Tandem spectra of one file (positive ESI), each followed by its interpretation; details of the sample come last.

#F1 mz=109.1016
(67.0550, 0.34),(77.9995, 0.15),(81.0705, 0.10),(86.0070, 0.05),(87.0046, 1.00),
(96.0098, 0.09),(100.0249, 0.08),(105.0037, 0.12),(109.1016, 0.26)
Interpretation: Ion formula C8H13+; adduct and structure open. A better scan would help confirm this. Much of the strong signal is not assigned to this ion. Retention 2.3 min.

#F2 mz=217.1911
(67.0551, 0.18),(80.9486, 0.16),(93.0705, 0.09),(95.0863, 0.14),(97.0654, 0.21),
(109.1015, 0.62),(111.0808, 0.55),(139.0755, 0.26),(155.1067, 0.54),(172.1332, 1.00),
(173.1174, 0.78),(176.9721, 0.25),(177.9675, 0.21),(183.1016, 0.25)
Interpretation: Ion formula probably C11H25N2O2+. Retention 2.3 min.
Assigned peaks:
  m/z 67.0551 C5H7+
  m/z 93.0705 C7H9+
  m/z 95.0863 C7H11+
  m/z 97.0654 C6H9O+
  m/z 109.1015 C8H13+
  m/z 111.0808 C7H11O+
  m/z 172.1332 C9H18NO2+ (loss of C2H7N)

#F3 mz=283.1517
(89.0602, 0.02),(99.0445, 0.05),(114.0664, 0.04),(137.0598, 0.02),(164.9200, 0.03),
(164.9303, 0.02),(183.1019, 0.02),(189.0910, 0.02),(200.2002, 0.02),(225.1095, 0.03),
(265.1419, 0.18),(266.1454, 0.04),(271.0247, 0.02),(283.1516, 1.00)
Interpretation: C13H24NaO5+; most likely C13H24O5 as [M+Na]+. No structure assigned. A better scan would help confirm this. Retention 2.3 min.
Assigned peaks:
  m/z 89.0602 C4H9O2+
  m/z 99.0445 C5H7O2+
  m/z 137.0598 C8H9O2+
  m/z 183.1019 C10H15O3+
  m/z 225.1095 C10H18NaO4+ (loss of C3H6O)
  m/z 265.1419 C13H22NaO4+ (loss of H2O)
  m/z 283.1516 C13H24NaO5+ (precursor)

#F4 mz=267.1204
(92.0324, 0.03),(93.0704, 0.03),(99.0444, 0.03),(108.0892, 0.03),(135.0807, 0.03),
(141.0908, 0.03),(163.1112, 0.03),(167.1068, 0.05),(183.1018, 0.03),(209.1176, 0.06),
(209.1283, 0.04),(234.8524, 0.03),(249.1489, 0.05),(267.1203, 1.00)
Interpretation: Ion formula probably C12H20NaO5+. A better scan would help confirm this. Retention 2.3 min.

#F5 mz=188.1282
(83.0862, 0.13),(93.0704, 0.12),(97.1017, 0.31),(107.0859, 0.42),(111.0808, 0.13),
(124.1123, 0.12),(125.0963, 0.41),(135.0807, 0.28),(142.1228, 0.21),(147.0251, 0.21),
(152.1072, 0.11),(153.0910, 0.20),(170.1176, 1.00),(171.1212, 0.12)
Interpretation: Tentatively 9-amino-9-oxononanoic acid, NC(=O)CCCCCCCC(=O)O (C9H17NO3, [M+H]+). Likely class: Fatty Acyls. Retention 2.3 min.
Assigned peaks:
  m/z 83.0862 C6H11+
  m/z 93.0704 C7H9+ (loss of C2H9NO3)
  m/z 97.1017 C7H13+ (loss of C2H5NO3)
  m/z 107.0859 C8H11+ (loss of CH7NO3)
  m/z 111.0808 C7H11O+ (loss of C2H7NO2)
  m/z 124.1123 C8H14N+ (loss of CH2O2 + H2O)
  m/z 125.0963 C8H13O+ (loss of CH5NO2)
  m/z 135.0807 C9H11O+ (loss of 2 H2O + NH3)
  m/z 142.1228 C8H16NO+ (loss of CH2O2)
  m/z 152.1072 C9H14NO+ (loss of 2 H2O)
  m/z 153.0910 C9H13O2+ (loss of H2O + NH3)
  m/z 170.1176 C9H16NO2+ (loss of H2O)
Structure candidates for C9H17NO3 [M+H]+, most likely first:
  9-amino-9-oxononanoic acid, NC(=O)CCCCCCCC(=O)O (51%)
  8-amino-7-oxononanoic acid, CC(N)C(=O)CCCCCC(=O)O (7%)
  8-amino-2-methyl-8-oxooctanoic acid, CC(CCCCCC(N)=O)C(=O)O (5%)
  none of these (37%)

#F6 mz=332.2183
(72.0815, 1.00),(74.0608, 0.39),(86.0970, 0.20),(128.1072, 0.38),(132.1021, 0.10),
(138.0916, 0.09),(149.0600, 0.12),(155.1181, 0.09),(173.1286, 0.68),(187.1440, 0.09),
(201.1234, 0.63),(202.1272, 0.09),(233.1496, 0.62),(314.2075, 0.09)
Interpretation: C15H30N3O5+; most likely C15H29N3O5 as [M+H]+. No structure assigned. Retention 2.3 min.
Assigned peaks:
  m/z 72.0815 C4H10N+
  m/z 74.0608 C3H8NO+
  m/z 86.0970 C5H12N+
  m/z 128.1072 C7H14NO+
  m/z 132.1021 C6H14NO2+
  m/z 138.0916 C8H12NO+
  m/z 149.0600 C9H9O2+
  m/z 155.1181 C8H15N2O+
  m/z 173.1286 C8H17N2O2+
  m/z 187.1440 C9H19N2O2+
  m/z 201.1234 C9H17N2O3+
  m/z 233.1496 C10H21N2O4+ (loss of C5H9NO)
  m/z 314.2075 C15H28N3O4+ (loss of H2O)
Structure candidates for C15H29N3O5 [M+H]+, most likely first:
  Val-Thr-Leu, CC(C)CC(NC(=O)C(NC(=O)C(N)C(C)C)C(C)O)C(=O)O (16%)
  Val-Thr-Ile, CCC(C)C(NC(=O)C(NC(=O)C(N)C(C)C)C(C)O)C(=O)O (6%)
  none of these (78%)

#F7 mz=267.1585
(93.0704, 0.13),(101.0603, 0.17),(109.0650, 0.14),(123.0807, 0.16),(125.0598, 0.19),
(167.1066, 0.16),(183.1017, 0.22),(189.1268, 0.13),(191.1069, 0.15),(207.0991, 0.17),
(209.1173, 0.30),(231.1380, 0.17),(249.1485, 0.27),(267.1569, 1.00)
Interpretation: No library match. Formula candidates: C15H23O4+ 0.81. Assuming C15H23O4+: fragments: 249.1485 C15H21O3+, 231.1380 C15H19O2+, 209.1173 C12H17O3+, 191.1069 C12H15O2+, 183.1017 C10H15O3+, 167.1066 C10H15O2+, 125.0598 C7H9O2+, 123.0807 C8H11O+, 109.0650 C7H9O+, 101.0603 C5H9O2+, 93.0704 C7H9+. Precursor loses H2O to 249.1485, 2 H2O to 231.1380. Retention 2.3 min.

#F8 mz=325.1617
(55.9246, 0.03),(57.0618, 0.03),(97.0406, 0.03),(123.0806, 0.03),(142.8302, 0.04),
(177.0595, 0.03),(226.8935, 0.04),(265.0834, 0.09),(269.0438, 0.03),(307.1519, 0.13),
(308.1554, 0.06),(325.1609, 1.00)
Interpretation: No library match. No formula scored well. Precursor loses H2O to 307.1519. Low-mass fragments fit 123.0806 C8H11O+. Retention 2.4 min.

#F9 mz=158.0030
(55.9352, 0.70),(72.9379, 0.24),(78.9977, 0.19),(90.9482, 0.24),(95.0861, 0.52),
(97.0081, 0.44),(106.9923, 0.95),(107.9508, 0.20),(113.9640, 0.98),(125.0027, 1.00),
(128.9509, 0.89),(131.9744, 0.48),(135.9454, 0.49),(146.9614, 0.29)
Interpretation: Reads as iron adduct ion (FeC5H10O2+). Retention 2.4 min.

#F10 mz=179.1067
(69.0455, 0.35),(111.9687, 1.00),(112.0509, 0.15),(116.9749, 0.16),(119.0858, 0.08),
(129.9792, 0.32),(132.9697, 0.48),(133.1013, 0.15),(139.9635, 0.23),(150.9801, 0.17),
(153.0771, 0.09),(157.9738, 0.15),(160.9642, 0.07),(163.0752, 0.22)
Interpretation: Ion formula C11H15O2+; adduct and structure open. A better scan would help confirm this. Much of the strong signal is not assigned to this ion. Retention 2.4 min.

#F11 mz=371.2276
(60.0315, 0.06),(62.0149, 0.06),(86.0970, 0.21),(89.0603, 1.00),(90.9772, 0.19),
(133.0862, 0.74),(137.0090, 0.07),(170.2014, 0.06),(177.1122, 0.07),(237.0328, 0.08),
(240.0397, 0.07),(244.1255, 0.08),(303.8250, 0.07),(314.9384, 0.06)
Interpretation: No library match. No formula scored well. Low-mass fragments fit 133.0862 C6H13O3+, 89.0603 C4H9O2+, 86.0970 C5H12N+. Retention 2.4 min.

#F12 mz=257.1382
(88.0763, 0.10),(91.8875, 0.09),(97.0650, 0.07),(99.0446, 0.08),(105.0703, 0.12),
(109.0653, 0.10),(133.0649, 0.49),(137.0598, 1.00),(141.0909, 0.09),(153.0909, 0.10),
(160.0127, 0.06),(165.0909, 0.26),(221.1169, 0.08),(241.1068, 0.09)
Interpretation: C13H21O5+; most likely C13H20O5 as [M+H]+. No structure assigned. Retention 2.4 min.
Assigned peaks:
  m/z 97.0650 C6H9O+
  m/z 99.0446 C5H7O2+
  m/z 105.0703 C8H9+
  m/z 109.0653 C7H9O+
  m/z 133.0649 C9H9O+
  m/z 137.0598 C8H9O2+
  m/z 141.0909 C8H13O2+
  m/z 153.0909 C9H13O2+
  m/z 165.0909 C10H13O2+ (loss of C3H8O3)
  m/z 241.1068 C12H17O5+ (loss of CH4)
Structure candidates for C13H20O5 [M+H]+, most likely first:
  2-[4-(3-Hydroxypropyl)-2-methoxyphenoxy]-1,3-propanediol, COc1cc(CCCO)ccc1OC(CO)CO (24%)
  none of these (76%)

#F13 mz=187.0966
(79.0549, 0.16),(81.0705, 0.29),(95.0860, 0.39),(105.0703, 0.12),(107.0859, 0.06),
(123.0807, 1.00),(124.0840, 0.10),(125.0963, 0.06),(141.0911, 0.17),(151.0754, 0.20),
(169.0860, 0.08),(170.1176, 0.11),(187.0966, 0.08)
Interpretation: C9H15O4+; most likely C9H14O4 as [M+H]+. No structure assigned. Retention 2.4 min.
Assigned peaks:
  m/z 79.0549 C6H7+
  m/z 81.0705 C6H9+
  m/z 95.0860 C7H11+ (loss of C2H4O4)
  m/z 105.0703 C8H9+ (loss of CH6O4)
  m/z 107.0859 C8H11+ (loss of CH4O4)
  m/z 123.0807 C8H11O+ (loss of CH2O2 + H2O)
  m/z 125.0963 C8H13O+ (loss of CH2O3)
  m/z 141.0911 C8H13O2+ (loss of CH2O2)
  m/z 151.0754 C9H11O2+ (loss of 2 H2O)
  m/z 169.0860 C9H13O3+ (loss of H2O)
  m/z 187.0966 C9H15O4+ (precursor)

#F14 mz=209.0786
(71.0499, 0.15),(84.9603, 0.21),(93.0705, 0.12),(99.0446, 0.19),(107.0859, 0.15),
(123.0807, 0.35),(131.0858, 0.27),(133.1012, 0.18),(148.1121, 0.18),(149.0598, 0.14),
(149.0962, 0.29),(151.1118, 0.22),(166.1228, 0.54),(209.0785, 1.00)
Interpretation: Ion formula probably C9H14NaO4+. A better scan would help confirm this. Much of the strong signal is not assigned to this ion. Retention 2.4 min.

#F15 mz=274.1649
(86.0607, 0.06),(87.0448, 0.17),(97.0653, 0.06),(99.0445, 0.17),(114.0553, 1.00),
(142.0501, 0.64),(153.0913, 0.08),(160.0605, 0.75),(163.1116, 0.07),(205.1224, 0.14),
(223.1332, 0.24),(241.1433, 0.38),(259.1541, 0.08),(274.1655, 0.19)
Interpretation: C13H24NO5+; most likely C13H23NO5 as [M+H]+. No structure assigned. Likely class: Carboxylic acids and derivatives. Retention 2.4 min.
Assigned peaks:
  m/z 86.0607 C4H8NO+
  m/z 87.0448 C4H7O2+
  m/z 97.0653 C6H9O+
  m/z 99.0445 C5H7O2+
  m/z 114.0553 C5H8NO2+
  m/z 142.0501 C6H8NO3+
  m/z 153.0913 C9H13O2+
  m/z 160.0605 C6H10NO4+
  m/z 163.1116 C11H15O+
  m/z 274.1655 C13H24NO5+ (precursor)

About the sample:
Species named by the depositors: Homo sapiens
Mass spectrometer: Q Exactive
Study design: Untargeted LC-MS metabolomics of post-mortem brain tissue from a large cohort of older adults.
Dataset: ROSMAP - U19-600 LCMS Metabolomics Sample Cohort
